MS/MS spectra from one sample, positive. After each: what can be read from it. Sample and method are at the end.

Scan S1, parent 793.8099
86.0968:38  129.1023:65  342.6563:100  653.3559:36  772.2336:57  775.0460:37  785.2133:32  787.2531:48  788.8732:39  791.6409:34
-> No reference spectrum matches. No formula scored well. The spectrum may be mixed. Eluted at 553 s. Collision energy 15.

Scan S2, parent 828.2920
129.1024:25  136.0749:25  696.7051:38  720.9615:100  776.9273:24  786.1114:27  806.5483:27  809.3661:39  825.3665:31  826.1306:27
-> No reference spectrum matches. No formula scored well. The spectrum may be mixed. Eluted at 554 s. Collision energy 15.

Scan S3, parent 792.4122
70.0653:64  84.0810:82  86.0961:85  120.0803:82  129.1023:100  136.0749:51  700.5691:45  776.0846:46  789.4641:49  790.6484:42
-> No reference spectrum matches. No formula scored well. The spectrum may be mixed. Eluted at 492 s. Collision energy 15.

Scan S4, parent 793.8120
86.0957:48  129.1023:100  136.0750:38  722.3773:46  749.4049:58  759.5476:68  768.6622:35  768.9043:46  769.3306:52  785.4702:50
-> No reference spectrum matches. No formula scored well. The spectrum may be mixed. Eluted at 539 s. Collision energy 15.

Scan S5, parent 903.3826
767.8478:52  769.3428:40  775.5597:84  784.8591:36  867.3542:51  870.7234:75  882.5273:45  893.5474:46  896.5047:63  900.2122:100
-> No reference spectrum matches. No formula scored well. Losses from the precursor: 2 H2O to 867.3542. The spectrum may be mixed. Eluted at 540 s. Collision energy 15.

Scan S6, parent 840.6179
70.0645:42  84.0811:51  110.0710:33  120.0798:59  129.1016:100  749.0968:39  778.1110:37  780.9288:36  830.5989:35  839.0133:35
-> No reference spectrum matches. No formula scored well. The spectrum may be mixed. Eluted at 500 s. Collision energy 15.

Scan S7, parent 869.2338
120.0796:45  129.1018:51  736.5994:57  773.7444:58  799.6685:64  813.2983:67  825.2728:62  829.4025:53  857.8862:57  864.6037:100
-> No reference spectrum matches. No formula scored well. The spectrum may be mixed. Eluted at 548 s. Collision energy 15.

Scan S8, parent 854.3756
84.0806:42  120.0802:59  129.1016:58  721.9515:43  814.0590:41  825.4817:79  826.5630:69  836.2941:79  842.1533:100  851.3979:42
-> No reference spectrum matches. No formula scored well. The spectrum may be mixed. Eluted at 488 s. Collision energy 15.

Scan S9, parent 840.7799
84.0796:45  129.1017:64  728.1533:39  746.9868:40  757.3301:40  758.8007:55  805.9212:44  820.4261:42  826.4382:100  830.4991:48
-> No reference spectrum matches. No formula scored well. The spectrum may be mixed. Eluted at 557 s. Collision energy 15.

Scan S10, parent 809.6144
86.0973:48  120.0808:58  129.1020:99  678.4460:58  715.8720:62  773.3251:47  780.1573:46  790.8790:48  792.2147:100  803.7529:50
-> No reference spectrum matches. No formula scored well. The spectrum may be mixed. Eluted at 501 s. Collision energy 15.

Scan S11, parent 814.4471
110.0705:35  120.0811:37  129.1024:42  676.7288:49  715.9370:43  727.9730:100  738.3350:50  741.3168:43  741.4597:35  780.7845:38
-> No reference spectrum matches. No formula scored well. The spectrum may be mixed. Eluted at 504 s. Collision energy 15.

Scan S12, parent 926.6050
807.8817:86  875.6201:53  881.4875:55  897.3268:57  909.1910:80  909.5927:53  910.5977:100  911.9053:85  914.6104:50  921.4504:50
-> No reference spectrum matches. No formula scored well. The spectrum may be mixed. Eluted at 507 s. Collision energy 15.

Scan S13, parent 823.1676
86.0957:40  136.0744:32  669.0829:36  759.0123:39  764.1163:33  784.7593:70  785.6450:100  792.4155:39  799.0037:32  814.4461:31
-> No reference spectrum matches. No formula scored well. The spectrum may be mixed. Eluted at 518 s. Collision energy 15.

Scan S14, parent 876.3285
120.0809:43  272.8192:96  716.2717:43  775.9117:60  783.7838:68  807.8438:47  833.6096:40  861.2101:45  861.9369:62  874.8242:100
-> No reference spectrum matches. No formula scored well. The spectrum may be mixed. Eluted at 505 s. Collision energy 15.

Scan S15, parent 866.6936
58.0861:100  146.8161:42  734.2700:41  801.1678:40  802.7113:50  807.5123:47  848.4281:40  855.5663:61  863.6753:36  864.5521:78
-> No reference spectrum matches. No formula scored well. The spectrum may be mixed. Eluted at 544 s. Collision energy 15.

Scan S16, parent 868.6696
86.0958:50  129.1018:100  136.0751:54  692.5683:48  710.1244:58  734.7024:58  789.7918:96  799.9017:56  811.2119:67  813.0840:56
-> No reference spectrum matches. No formula scored well. The spectrum may be mixed. Eluted at 503 s. Collision energy 15.

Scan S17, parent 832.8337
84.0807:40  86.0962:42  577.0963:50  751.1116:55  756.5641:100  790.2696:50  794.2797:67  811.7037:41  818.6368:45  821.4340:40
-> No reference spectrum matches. No formula scored well. The spectrum may be mixed. Eluted at 531 s. Collision energy 15.

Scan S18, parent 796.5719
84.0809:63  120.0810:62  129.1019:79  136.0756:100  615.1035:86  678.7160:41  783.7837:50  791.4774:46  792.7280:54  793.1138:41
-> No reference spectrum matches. No formula scored well. The spectrum may be mixed. Eluted at 485 s. Collision energy 15.

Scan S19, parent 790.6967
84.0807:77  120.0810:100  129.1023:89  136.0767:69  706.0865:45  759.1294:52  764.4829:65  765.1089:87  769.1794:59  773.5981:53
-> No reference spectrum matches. No formula scored well. The spectrum may be mixed. Eluted at 503 s. Collision energy 15.

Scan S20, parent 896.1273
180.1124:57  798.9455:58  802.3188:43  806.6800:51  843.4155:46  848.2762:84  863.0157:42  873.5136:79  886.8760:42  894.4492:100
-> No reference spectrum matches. No formula scored well. The spectrum may be mixed. Eluted at 515 s. Collision energy 15.

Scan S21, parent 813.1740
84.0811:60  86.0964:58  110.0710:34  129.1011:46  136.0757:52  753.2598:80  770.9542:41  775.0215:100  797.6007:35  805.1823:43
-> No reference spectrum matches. No formula scored well. The spectrum may be mixed. Eluted at 483 s. Collision energy 15.

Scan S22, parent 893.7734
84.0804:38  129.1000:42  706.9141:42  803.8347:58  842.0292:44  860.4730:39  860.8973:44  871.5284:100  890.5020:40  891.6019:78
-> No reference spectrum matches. No formula scored well. The spectrum may be mixed. Eluted at 520 s. Collision energy 15.

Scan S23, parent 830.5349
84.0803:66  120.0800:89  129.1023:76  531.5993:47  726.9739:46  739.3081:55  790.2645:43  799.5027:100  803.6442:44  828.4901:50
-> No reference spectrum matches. No formula scored well. The spectrum may be mixed. Eluted at 481 s. Collision energy 15.

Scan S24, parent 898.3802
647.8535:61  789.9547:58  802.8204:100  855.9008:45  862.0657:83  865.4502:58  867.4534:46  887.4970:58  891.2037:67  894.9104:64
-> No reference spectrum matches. No formula scored well. The spectrum may be mixed. Eluted at 546 s. Collision energy 15.

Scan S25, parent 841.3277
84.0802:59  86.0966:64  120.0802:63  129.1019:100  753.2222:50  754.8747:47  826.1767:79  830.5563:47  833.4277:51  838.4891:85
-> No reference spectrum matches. No formula scored well. The spectrum may be mixed. Eluted at 560 s. Collision energy 15.

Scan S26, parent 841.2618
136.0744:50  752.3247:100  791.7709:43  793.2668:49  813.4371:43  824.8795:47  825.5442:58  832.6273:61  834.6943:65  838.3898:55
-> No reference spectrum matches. No formula scored well. The spectrum may be mixed. Eluted at 565 s. Collision energy 15.

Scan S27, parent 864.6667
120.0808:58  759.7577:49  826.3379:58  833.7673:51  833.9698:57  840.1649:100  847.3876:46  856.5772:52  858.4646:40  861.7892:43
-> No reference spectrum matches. No formula scored well. The spectrum may be mixed. Eluted at 505 s. Collision energy 15.

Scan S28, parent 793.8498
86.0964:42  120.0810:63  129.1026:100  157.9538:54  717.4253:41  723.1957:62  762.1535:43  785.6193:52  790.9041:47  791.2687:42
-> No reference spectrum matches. No formula scored well. The spectrum may be mixed. Eluted at 520 s. Collision energy 15.

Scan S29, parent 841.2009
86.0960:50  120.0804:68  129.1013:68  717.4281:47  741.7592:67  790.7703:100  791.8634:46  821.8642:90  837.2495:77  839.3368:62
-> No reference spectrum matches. No formula scored well. The spectrum may be mixed. Eluted at 528 s. Collision energy 15.

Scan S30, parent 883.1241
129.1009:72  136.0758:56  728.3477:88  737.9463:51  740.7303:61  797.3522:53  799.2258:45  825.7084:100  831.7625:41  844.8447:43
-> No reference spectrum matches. No formula scored well. The spectrum may be mixed. Eluted at 495 s. Collision energy 15.

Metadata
Instrument: Waters SYNAPT G2-S
